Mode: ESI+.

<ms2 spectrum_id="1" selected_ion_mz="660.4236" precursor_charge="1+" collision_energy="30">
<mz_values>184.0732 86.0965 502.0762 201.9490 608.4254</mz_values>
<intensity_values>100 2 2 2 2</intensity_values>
<label>"C5H15NO4P+" "" "" "" ""</label>
</ms2>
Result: Tentatively the lipid PS 28:1 (C34H64NO10P, [M+H-H2O]+). A better scan would help confirm this. tR 3.1 min.

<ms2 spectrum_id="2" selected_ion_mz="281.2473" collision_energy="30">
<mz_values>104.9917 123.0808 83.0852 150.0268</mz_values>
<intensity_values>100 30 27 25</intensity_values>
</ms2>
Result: Best ion formula, uncertain: C18H33O2+. A better scan would help confirm this. Much of the strong signal is not assigned to this ion. The spectrum may be mixed. tR 3.1 min.

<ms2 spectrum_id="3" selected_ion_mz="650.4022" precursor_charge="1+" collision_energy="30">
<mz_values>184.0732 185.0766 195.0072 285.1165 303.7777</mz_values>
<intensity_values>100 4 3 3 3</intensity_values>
<label>"C5H15NO4P+" "" "" "" ""</label>
</ms2>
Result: Best ion formula, uncertain: C32H61NO10P+. tR 3.1 min.

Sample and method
Organism or sample type: Caenorhabditis elegans
Mass spectrometer: Thermo Orbitrap ID-X Tribrid
Study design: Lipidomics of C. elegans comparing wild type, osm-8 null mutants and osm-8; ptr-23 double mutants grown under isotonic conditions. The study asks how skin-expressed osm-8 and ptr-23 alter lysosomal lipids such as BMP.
Genotype: osm-8(dr170) mutant
Material: whole worms (day 1 adults)
Method: positive mode lipidomics, C18
Time: day 1 adult
Medium: NGM plates with OP50, 51 mM NaCl
Title: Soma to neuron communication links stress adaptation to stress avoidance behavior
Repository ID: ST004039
